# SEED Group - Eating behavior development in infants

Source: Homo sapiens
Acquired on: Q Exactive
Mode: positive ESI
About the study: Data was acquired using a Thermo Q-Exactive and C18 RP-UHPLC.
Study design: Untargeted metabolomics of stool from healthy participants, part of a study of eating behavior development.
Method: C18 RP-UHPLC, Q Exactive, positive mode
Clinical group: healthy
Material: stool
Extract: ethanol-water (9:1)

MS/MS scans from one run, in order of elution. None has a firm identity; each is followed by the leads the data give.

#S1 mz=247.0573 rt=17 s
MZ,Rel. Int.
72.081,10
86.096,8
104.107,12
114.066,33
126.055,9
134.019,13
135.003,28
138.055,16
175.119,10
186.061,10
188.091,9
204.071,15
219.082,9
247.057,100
Fragments with one fitting formula: 138.055 C7H8NO2+, 126.055 C6H8NO2+, 114.066 C4H8N3O+, 86.096 C5H12N+, 72.081 C4H10N+. No formula scored well. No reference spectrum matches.

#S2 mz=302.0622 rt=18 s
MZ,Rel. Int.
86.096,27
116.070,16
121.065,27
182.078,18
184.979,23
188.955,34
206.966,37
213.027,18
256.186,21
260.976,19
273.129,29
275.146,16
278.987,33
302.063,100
Fragments with one fitting formula: 121.065 C8H9O+, 116.070 C5H10NO2+, 86.096 C5H12N+. No formula scored well. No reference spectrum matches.

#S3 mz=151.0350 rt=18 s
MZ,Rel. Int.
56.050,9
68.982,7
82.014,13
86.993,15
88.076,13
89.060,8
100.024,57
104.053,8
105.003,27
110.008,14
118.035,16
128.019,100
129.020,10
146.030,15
Reads as magnesium adduct ion (MgC5H7N2O2+). Estimated probability 0.79.

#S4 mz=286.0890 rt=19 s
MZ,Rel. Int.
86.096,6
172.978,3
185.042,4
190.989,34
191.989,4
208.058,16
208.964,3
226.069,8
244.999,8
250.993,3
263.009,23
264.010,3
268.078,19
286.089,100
Best ion formula, uncertain: C10H17NNaO7+. This scan alone may not settle the call.

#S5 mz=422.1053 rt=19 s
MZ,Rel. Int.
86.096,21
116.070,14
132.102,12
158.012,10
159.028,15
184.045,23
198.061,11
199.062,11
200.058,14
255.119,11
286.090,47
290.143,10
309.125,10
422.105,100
Fragments with one fitting formula: 132.102 C6H14NO2+, 116.070 C5H10NO2+, 86.096 C5H12N+. No formula scored well. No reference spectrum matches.

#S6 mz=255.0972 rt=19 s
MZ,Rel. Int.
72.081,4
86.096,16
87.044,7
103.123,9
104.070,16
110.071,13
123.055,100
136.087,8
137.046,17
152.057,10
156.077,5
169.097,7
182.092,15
[M]+ of C11H15N2O5; a weak lead is Nicotinamide riboside, NC(=O)c1ccc[n+](C2OC(CO)C(O)C2O)c1 or something close to it. Estimated probability 0.66.
Candidates for C11H15N2O5 [M]+, with the chance of each: Nicotinamide riboside, NC(=O)c1ccc[n+](C2OC(CO)C(O)C2O)c1 (0.31) | none of these (0.69)
Peak assignments: 169.097 = C8H13N2O2+ (loss of C3H2O3) | 123.055 = C6H7N2O+ | 104.070 = C4H10NO2+ | 87.044 = C4H7O2+ | 86.096 = C5H12N+ | 72.081 = C4H10N+

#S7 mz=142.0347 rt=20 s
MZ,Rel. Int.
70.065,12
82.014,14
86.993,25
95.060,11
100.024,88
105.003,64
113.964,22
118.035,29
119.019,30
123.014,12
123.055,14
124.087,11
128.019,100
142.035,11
Neutral losses: C2H2O to 100.024, C2H4O2 to 82.014. No formula scored well. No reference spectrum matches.

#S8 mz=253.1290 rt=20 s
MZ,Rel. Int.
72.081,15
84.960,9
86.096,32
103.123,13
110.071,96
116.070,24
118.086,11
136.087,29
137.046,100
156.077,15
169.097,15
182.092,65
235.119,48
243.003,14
[M+H]+ of C11H16N4O3; a weak lead is Histidylproline, NC(Cc1c[nH]cn1)C(=O)N1CCCC1C(=O)O or something close to it. Estimated probability 0.57.
Candidates for C11H16N4O3 [M+H]+, with the chance of each: Histidylproline, NC(Cc1c[nH]cn1)C(=O)N1CCCC1C(=O)O (0.57) | none of these (0.43)
Peak assignments: 235.119 = C11H15N4O2+ (loss of H2O) | 182.092 = C8H12N3O2+ (loss of C3H5NO) | 169.097 = C8H13N2O2+ (loss of C3H4N2O) | 156.077 = C6H10N3O2+ (loss of C5H7NO) | 137.046 = C5H5N4O+ | 136.087 = C7H10N3+ | 118.086 = C5H12NO2+ | 116.070 = C5H10NO2+ | 110.071 = C5H8N3+ | 86.096 = C5H12N+ | 72.081 = C4H10N+

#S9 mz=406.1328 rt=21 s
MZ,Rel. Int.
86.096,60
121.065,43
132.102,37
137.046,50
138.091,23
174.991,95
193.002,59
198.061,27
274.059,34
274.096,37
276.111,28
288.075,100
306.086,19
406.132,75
Fragments with one fitting formula: 138.091 C8H12NO+, 137.046 C5H5N4O+, 132.102 C6H14NO2+, 121.065 C8H9O+, 86.096 C5H12N+. No formula scored well. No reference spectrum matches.

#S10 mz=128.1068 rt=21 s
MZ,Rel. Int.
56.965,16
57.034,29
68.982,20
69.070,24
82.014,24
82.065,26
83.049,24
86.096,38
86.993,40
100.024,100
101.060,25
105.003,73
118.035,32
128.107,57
Best ion formula, uncertain: C7H14NO+.

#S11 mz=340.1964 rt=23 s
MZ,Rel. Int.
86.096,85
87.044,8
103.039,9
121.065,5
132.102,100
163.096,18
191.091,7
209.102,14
Best ion formula, uncertain: C14H30NO8+. Estimated probability 0.66.
Peak assignments: 209.102 = C8H17O6+ | 191.091 = C8H15O5+ | 163.096 = C7H15O4+ | 132.102 = C6H14NO2+ | 121.065 = C8H9O+ | 103.039 = C4H7O3+ | 87.044 = C4H7O2+ | 86.096 = C5H12N+

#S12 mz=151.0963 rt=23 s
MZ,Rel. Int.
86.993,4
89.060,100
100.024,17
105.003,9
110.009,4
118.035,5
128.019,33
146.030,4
[M+H]+ of C6H14O4, probably Triethylene glycol, OCCOCCOCCO. Estimated probability 0.79.
Candidates for C6H14O4 [M+H]+, with the chance of each: Triethylene glycol, OCCOCCOCCO (0.79) | none of these (0.21)
Peak assignments: 89.060 = C4H9O2+ (loss of C2H6O2)

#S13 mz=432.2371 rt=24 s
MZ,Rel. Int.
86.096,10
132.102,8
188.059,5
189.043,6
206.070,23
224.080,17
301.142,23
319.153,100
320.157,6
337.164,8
Fragments with one fitting formula: 132.102 C6H14NO2+, 86.096 C5H12N+. No formula scored well. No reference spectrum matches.

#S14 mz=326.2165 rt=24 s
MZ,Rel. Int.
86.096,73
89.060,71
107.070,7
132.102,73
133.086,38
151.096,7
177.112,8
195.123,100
Best ion formula, uncertain: C14H32NO7+. This ion alone may not settle the call. Estimated probability 0.87.
Peak assignments: 195.123 = C8H19O5+ | 177.112 = C8H17O4+ | 151.096 = C6H15O4+ | 132.102 = C6H14NO2+ | 107.070 = C4H11O3+ | 89.060 = C4H9O2+ | 86.096 = C5H12N+

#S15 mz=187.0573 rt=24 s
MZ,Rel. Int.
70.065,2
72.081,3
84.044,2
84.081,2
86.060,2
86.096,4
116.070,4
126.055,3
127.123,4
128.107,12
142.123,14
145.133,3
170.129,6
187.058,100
Fragments with one fitting formula: 84.044 C4H6NO+. No formula scored well. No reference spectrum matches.
